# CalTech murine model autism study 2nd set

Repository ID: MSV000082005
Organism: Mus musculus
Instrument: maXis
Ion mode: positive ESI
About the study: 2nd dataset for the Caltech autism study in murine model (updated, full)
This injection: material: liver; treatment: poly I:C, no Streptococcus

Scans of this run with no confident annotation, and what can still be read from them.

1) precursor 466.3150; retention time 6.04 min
123.0819 [4.5] / 133.1021 [5.4] C10H13+ / 147.1202 [5.4] / 157.0988 [4.0] / 158.0800 [4.2] / 159.1175 [5.7] C12H15+ / 161.1352 [3.9] / 187.1392 [4.0] / 198.1129 [5.0] C10H16NO3+ / 199.1495 [6.7] C15H19+ / 209.1359 [11.8] / 210.1358 [5.2] / 211.1511 [7.8] / 213.1629 [7.5] C16H21+ / 225.1661 [6.0] / 227.1401 [6.7] / 227.1811 [8.6] C17H23+ / 229.1540 [4.6] / 237.1604 [4.8] / 241.1935 [4.0] / 251.1820 [9.0] / 293.2278 [6.6] / 297.1252 [4.6] / 319.2450 [26.4] C24H31+ / 320.2463 [7.5] / 337.2552 [36.8] C24H33O+ / 338.2561 [5.8] / 355.2607 [6.0] / 412.2855 [100.0] C26H38NO3+ (3 H2O lost) / 413.2861 [14.7] / 430.2930 [53.8] C26H40NO4+ (2 H2O lost) / 431.2970 [24.6] / 447.3049 [4.2] / 448.3011 [16.6] / 449.3114 [5.9] / 466.3160 [22.8] C26H44NO6+ precursor
Assignment: [M+H]+ of C26H43NO6; best candidate, uncertain: glycocholic acid, CC(CCC(=O)NCC(=O)O)C1CCC2C3C(O)CC4CC(O)CCC4(C)C3CC(O)C12C. Class: Steroids and steroid derivatives.
Possible structures for C26H43NO6 [M+H]+ (probability): glycocholic acid, CC(CCC(=O)NCC(=O)O)C1CCC2C3C(O)CC4CC(O)CCC4(C)C3CC(O)C12C: 0.51; CC(CCC(=O)NCC(=O)O)C1CCC2C3(O)CCC4CC(O)CCC4(C)C3CC(O)C12C: 0.04; other: 0.45

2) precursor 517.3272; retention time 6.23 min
95.0847 [6.0] C7H11+ / 126.0239 [15.6] C5H6N2S+• / 133.1009 [5.7] C10H13+ / 145.1052 [7.8] C8H17S+ / 148.0042 [14.5] / 161.1315 [6.4] C12H17+ / 175.1455 [14.2] C8H19N2O2+ / 177.1266 [12.5] C12H17O+ / 197.0607 [6.4] / 201.1667 [12.2] C12H25S+ / 208.0669 [5.7] / 213.1651 [7.0] C16H21+ / 222.0661 [5.7] / 239.1794 [5.9] C18H23+ / 255.1752 [8.0] C18H23O+ / 265.2041 [5.5] / 302.1449 [6.7] C14H24NO4S+ / 337.2489 [9.3] C19H33N2O3+ / 339.2660 [15.3] C19H35N2O3+ / 462.2496 [10.7] / 463.2806 [6.4] / 464.1879 [5.9] / 464.2850 [100.0] C26H42NO4S+ (2 H2O + NH3 lost) / 465.1752 [7.5] / 465.2876 [26.0] / 466.2569 [8.5] / 480.2673 [13.0] / 482.2921 [32.6] C26H44NO5S+ (H2O + NH3 lost) / 483.2990 [7.5] / 484.2995 [6.8] / 485.8908 [6.8] / 486.2592 [8.8] / 498.2924 [9.1] / 500.3069 [5.7] C26H46NO6S+ (NH3 lost) / 501.1797 [5.5] / 502.3221 [7.8]
Assignment: [M+NH4]+ of C26H45NO6S; a weak lead is Taurodeoxycholic acid, CC(CCC(=O)NCCS(=O)(=O)O)C1CCC2C3CCC4CC(O)CCC4(C)C3CC(O)C12C or something close to it. Class: Steroids and steroid derivatives. A better scan would help confirm this.
Possible structures for C26H45NO6S [M+NH4]+ (probability): Taurodeoxycholic acid, CC(CCC(=O)NCCS(=O)(=O)O)C1CCC2C3CCC4CC(O)CCC4(C)C3CC(O)C12C: 0.19; Taurochenodeoxycholic acid, CC(CCC(=O)NCCS(=O)(=O)O)C1CCC2C3C(O)CC4CC(O)CCC4(C)C3CCC12C: 0.04; other: 0.77

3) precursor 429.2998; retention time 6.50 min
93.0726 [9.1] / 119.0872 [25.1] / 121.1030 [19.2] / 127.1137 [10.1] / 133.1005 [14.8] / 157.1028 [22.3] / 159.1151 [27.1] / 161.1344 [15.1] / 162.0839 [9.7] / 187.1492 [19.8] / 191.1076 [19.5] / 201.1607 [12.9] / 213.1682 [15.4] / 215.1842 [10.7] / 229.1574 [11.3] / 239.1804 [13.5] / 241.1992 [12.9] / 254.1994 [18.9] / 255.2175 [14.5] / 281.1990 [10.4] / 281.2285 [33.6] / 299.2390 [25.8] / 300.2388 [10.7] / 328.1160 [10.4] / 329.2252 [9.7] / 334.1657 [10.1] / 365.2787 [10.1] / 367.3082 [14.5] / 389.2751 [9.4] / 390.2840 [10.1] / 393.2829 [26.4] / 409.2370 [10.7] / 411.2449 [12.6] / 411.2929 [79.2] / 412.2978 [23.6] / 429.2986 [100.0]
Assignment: The ion is C27H41O4+. A better scan would help confirm this.

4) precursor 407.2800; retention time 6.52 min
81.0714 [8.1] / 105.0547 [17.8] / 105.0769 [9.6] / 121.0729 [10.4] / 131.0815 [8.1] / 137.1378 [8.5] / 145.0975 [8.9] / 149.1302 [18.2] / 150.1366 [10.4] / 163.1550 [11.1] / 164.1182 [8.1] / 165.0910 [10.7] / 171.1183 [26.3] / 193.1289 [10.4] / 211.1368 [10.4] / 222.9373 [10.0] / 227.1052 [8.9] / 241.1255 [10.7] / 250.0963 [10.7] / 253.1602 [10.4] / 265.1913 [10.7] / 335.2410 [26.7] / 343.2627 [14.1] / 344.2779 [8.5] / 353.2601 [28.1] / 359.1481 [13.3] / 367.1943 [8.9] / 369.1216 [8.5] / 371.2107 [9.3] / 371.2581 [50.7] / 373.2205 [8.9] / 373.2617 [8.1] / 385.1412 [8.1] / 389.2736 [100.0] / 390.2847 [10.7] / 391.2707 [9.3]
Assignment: The ion is C24H39O5+.

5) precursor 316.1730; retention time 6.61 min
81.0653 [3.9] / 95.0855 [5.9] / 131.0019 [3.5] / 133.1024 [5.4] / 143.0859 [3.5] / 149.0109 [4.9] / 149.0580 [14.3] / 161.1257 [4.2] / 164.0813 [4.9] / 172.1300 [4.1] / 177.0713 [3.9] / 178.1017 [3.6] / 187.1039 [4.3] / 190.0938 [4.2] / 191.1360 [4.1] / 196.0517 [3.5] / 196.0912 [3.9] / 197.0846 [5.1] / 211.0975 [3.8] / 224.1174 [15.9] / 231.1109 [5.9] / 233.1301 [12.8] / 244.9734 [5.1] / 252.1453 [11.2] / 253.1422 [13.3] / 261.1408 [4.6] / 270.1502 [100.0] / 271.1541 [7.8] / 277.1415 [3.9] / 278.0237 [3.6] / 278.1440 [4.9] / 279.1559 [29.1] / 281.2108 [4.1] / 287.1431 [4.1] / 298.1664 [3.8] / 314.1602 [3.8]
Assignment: Low-mass fragments fit 133.1024 C10H13+, 95.0855 C7H11+. No confident formula. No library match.

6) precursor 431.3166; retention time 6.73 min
101.0800 [7.1] / 108.0802 [6.6] / 145.1004 [9.1] C11H13+ / 149.1341 [6.9] / 155.9415 [6.9] / 159.1136 [16.2] / 173.0822 [8.2] C8H13O4+ / 178.1303 [6.9] / 185.1335 [9.6] C14H17+ / 201.1153 [8.2] / 206.9547 [7.4] / 228.0526 [7.4] / 245.1228 [8.2] / 253.2005 [6.9] / 331.2175 [7.1] / 337.1237 [9.6] / 340.2123 [9.6] / 348.2119 [10.7] / 348.3666 [6.6] / 356.9529 [7.7] / 366.1644 [6.3] / 395.0117 [6.6] / 395.2846 [8.0] / 396.3111 [7.4] / 398.2956 [9.3] / 411.2896 [9.3] / 413.3046 [100.0] C27H41O3+ (H2O lost) / 414.3116 [17.3] C27H42O3+• / 415.0972 [6.3] / 415.3710 [6.3] / 417.3032 [7.4] C26H41O4+ (CH2 lost) / 422.2737 [9.1] / 429.2200 [14.8] / 429.2886 [12.9] / 429.3326 [28.0] / 431.3129 [29.7] C27H43O4+ precursor
Assignment: Best ion formula, uncertain: C27H43O4+.

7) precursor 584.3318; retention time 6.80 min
124.9974 [4.9] / 184.0737 [84.1] C5H15NO4P+ / 185.0755 [9.8] / 212.1161 [4.5] / 230.9540 [6.3] / 238.1156 [6.9] / 240.1233 [4.9] C12H18NO4+ / 251.0486 [5.6] / 253.0559 [6.0] / 256.2147 [4.5] / 268.1195 [6.0] C13H18NO5+ / 271.1448 [5.6] C14H24O3P+ / 297.1208 [9.6] / 366.1188 [6.1] / 379.1205 [6.5] / 396.8175 [4.9] / 403.1161 [5.2] / 412.9877 [4.7] / 431.7314 [5.6] / 435.8131 [4.7] / 469.2911 [4.7] / 489.0046 [4.9] / 508.3142 [6.9] / 527.1721 [5.6] / 537.9562 [6.1] / 548.3282 [5.1] / 566.2010 [4.7] / 566.2600 [6.1] / 566.3242 [100.0] C30H49NO7P+ (H2O lost) / 567.3245 [15.4] / 568.3346 [6.3] / 575.2680 [5.2] / 580.9852 [7.2] / 581.3363 [5.4] / 582.3336 [11.2] / 584.3344 [25.9] C30H51NO8P+ precursor
Assignment: Ion C30H51NO8P+, likely [M+H]+ of C30H50NO8P; structure open. Class: Glycerophospholipids. A better scan would help confirm this.

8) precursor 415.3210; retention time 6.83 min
83.0844 [2.3] / 107.0887 [4.1] / 119.0852 [7.1] C9H11+ / 120.0908 [2.8] / 125.0964 [2.7] / 131.0930 [3.0] / 133.0958 [5.0] / 141.0859 [2.8] / 145.1026 [4.9] C11H13+ / 157.0980 [3.8] / 173.1396 [2.4] / 189.1722 [4.5] / 195.1398 [2.9] / 197.1364 [4.1] / 201.1693 [2.7] / 203.1817 [2.7] / 205.1619 [2.4] / 209.1569 [5.9] / 213.1639 [9.0] C16H21+ / 215.1771 [2.7] / 227.1786 [5.3] C17H23+ / 231.1756 [3.1] / 235.1687 [2.4] / 239.1807 [5.1] C18H23+ / 241.1928 [6.0] / 254.2015 [10.5] C19H26+• / 255.2124 [15.0] C19H27+ / 256.2141 [6.0] / 379.2946 [11.6] / 380.3004 [3.9] / 397.2582 [6.5] / 397.3121 [100.0] C27H41O2+ (H2O lost) / 398.2016 [2.5] / 398.3180 [29.1] / 413.2144 [2.6] / 415.3236 [32.8] C27H43O3+ precursor
Assignment: [M+H-2H2O]+ of C27H46O5; probably trihydroxycholestanoic acid, CC(CCCC(C)C1CCC2C3C(O)CC4CC(O)CCC4(C)C3CC(O)C12C)C(=O)O or a near isomer. Class: Steroids and steroid derivatives.
Possible structures for C27H46O5 [M+H-2H2O]+ (probability): trihydroxycholestanoic acid, CC(CCCC(C)C1CCC2C3C(O)CC4CC(O)CCC4(C)C3CC(O)C12C)C(=O)O: 0.16; CC(CCCC(C)C1CC(O)C2C3C(O)CC4CC(O)CCC4(C)C3CCC12C)C(=O)O: 0.04; CCC1C(O)C2C(CC(O)C3(C)C(C(C)CC(C)C(=O)O)CCC23)C2(C)CCC(O)CC12: 0.03; other: 0.77

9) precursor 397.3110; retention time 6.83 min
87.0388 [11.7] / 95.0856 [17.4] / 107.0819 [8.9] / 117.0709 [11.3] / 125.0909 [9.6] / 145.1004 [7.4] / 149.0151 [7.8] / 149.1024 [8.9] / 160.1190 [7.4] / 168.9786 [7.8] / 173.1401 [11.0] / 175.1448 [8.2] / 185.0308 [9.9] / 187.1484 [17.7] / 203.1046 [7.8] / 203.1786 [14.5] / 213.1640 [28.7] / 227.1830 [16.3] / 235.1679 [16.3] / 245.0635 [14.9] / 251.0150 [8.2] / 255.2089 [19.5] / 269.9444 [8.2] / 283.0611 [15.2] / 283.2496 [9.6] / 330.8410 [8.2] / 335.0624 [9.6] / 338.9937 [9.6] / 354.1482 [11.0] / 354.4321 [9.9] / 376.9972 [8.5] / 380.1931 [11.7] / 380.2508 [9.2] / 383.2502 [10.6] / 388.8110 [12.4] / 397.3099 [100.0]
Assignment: Best ion formula, uncertain: C27H41O2+.

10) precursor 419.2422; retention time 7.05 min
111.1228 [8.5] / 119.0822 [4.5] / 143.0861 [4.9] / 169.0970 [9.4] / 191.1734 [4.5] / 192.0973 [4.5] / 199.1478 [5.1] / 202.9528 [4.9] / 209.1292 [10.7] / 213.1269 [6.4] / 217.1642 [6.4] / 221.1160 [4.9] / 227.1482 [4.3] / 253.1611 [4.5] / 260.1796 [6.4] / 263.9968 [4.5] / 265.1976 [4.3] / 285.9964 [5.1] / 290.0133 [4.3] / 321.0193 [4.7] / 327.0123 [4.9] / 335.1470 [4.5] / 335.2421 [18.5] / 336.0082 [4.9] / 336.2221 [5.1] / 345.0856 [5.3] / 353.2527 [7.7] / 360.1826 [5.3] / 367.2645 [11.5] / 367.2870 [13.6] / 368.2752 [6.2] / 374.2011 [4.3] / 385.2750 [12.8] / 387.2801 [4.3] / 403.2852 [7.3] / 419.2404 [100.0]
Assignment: The ion is C22H36NaO6+. Another ion of the same compound would help confirm this.

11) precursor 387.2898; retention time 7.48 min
119.0831 [7.6] / 133.0925 [3.7] / 141.0941 [6.0] / 145.1004 [14.5] C11H13+ / 146.0714 [3.7] / 147.1151 [8.6] / 149.1350 [3.7] / 157.1055 [7.7] / 160.1230 [3.8] / 169.0943 [5.3] / 171.1171 [11.3] C13H15+ / 173.1342 [5.2] C13H17+ / 175.1479 [5.1] C13H19+ / 187.1073 [4.0] / 199.1186 [3.8] / 199.1484 [13.9] C15H19+ / 209.1340 [6.5] C16H17+ / 211.1459 [7.1] / 213.1604 [5.2] / 215.1756 [6.0] / 226.1710 [4.9] / 227.1386 [7.2] / 227.1805 [8.2] C17H23+ / 237.1664 [3.9] / 239.1803 [6.3] C18H23+ / 259.1718 [10.8] / 299.1943 [4.2] / 319.2414 [8.0] C24H31+ (CH8O3 lost) / 320.2501 [4.6] / 337.2505 [9.2] C24H33O+ (CH6O2 lost) / 338.2561 [4.7] / 365.7118 [5.8] / 369.2460 [9.8] / 369.2797 [100.0] C25H37O2+ (H2O lost) / 370.2808 [23.2] / 387.2879 [55.1] C25H39O3+ precursor
Assignment: [M+H-2H2O]+ of C25H42O5; probably Cholic Acid, Methyl Ester, COC(=O)CCC(C)C1CCC2C3C(O)CC4CC(O)CCC4(C)C3CC(O)C12C or a near isomer. Class: Steroids and steroid derivatives.
Possible structures for C25H42O5 [M+H-2H2O]+ (probability): Cholic Acid, Methyl Ester, COC(=O)CCC(C)C1CCC2C3C(O)CC4CC(O)CCC4(C)C3CC(O)C12C: 0.19; other: 0.81

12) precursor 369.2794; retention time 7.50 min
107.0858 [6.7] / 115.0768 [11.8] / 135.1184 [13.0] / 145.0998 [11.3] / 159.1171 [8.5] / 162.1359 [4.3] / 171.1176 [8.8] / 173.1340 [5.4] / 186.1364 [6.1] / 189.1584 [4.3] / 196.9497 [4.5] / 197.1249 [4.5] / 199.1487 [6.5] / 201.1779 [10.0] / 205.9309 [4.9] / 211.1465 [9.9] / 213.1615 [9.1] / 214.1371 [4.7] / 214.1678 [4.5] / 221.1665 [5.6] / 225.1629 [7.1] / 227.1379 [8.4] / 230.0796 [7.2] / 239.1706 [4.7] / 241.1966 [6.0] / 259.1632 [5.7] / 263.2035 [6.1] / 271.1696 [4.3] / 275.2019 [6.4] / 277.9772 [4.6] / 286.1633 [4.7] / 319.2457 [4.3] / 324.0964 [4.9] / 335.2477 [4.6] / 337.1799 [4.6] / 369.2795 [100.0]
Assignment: Best ion formula, uncertain: C25H37O2+.

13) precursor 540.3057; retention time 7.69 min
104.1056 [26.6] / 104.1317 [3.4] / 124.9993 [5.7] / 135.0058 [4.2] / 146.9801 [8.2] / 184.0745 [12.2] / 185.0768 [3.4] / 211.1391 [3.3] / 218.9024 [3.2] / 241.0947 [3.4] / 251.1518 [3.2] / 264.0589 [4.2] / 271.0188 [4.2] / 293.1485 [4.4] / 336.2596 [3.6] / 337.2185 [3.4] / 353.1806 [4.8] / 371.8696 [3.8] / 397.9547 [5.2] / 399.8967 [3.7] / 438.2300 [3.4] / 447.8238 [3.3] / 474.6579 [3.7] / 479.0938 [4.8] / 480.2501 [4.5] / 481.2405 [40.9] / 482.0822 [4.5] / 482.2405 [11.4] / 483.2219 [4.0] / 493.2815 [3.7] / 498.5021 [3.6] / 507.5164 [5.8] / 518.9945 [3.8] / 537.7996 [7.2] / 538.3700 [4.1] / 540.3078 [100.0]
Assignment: Best ion formula, uncertain: C26H48NNaO7P+.

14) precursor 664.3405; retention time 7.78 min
95.0512 [8.2] / 106.0659 [23.6] C7H8N+ / 122.0597 [26.4] C7H8NO+ / 133.0988 [7.2] / 140.0721 [23.3] C7H10NO2+ / 145.1035 [8.6] / 152.0701 [51.1] C8H10NO2+ / 170.0763 [16.1] / 171.0794 [8.6] / 188.0910 [48.7] C8H14NO4+ / 189.0952 [11.2] / 206.1048 [11.4] / 220.0366 [11.0] C7H11NO5P+ / 221.0587 [8.6] / 269.2309 [12.8] / 286.9937 [9.3] C10H8O8P+ / 294.0780 [21.7] C17H12NO4+ / 339.0859 [7.7] / 361.2772 [100.0] / 362.2805 [31.7] / 363.2720 [7.2] C19H39O6+ / 385.2740 [7.5] / 556.1096 [8.2] / 562.2925 [20.8] C30H45NO7P+ / 563.2974 [18.4] C27H48O10P+ / 574.3010 [7.2] / 580.3110 [52.7] / 581.3092 [22.9] C27H50O11P+ (C4H5NO lost) / 592.2953 [9.1] / 610.3027 [11.7] C27H49NO12P+ (C4H6 lost) / 627.3237 [7.7] / 628.3304 [37.8] / 629.3174 [24.3] / 646.3330 [41.0] C31H53NO11P+ (H2O lost) / 647.3369 [24.0] / 660.9971 [7.2]
Assignment: Ion C31H55NO12P+, likely [M+H]+ of C31H54NO12P; structure open.
Possible structures for C31H54NO12P [M+H]+ (probability): CCCCCC=CCC=CCC=CCC=CCCCC(=O)OC(CO)COP(=O)(O)OCCNCC1(O)OCC(O)C(O)C1O (in silico): 0.08; CCCCCC=CCC=CCC=CCC=CCCCC(=O)OCC(O)COP(=O)(O)OCCNCC1(O)OCC(O)C(O)C1O (in silico): 0.06; other: 0.86

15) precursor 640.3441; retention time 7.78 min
128.0671 [6.1] / 133.0993 [5.6] / 140.0728 [6.9] / 144.0622 [5.6] / 152.0716 [15.6] C8H10NO2+ / 175.1485 [6.3] C13H19+ / 188.0955 [27.3] / 206.1034 [18.2] C8H16NO5+ / 215.1948 [6.3] / 220.0431 [5.6] / 283.0185 [21.2] / 294.0727 [7.8] C10H17NO7P+ / 324.0197 [6.1] / 337.2727 [55.4] C21H37O3+ / 338.2779 [26.0] / 339.1967 [5.8] C22H27O3+ / 361.2769 [13.2] / 361.3050 [7.6] / 365.8538 [8.0] / 368.1954 [5.6] / 372.7793 [5.8] / 478.3191 [6.7] C27H44NO6+ / 493.9961 [8.2] / 507.9712 [5.8] / 514.2527 [6.3] / 519.5605 [6.5] / 530.6440 [6.7] / 538.2847 [12.5] / 556.3045 [28.1] C28H47NO8P+ (CH8O4 lost) / 557.3242 [9.5] / 586.3545 [6.9] / 604.3080 [6.3] / 622.3304 [31.4] / 637.3661 [6.9] / 637.8815 [6.9] / 640.3424 [100.0] C29H55NO12P+ precursor
Assignment: Ion C29H55NO12P+, likely [M+H]+ of C29H54NO12P; structure open. Class: Glycerophospholipids. A better scan would help confirm this.
Possible structures for C29H54NO12P [M+H]+ (probability): CCCCCC=CCC=CCCCCCCCC(=O)OCC(O)COP(=O)(O)OCCNCC1(O)OCC(O)C(O)C1O: 0.36; CCCCCC=CCC=CCCCCCCCC(=O)OC(CO)COP(=O)(O)OCCNCC1(O)OCC(O)C(O)C1O: 0.22; Hexosyl LPE 18:2, CCCCCC=CCC=CCCCCCCCC(=O)OC(CO)COP(=O)(O)OCCNC1OC(CO)C(O)C(O)C1O: 0.05; other: 0.37
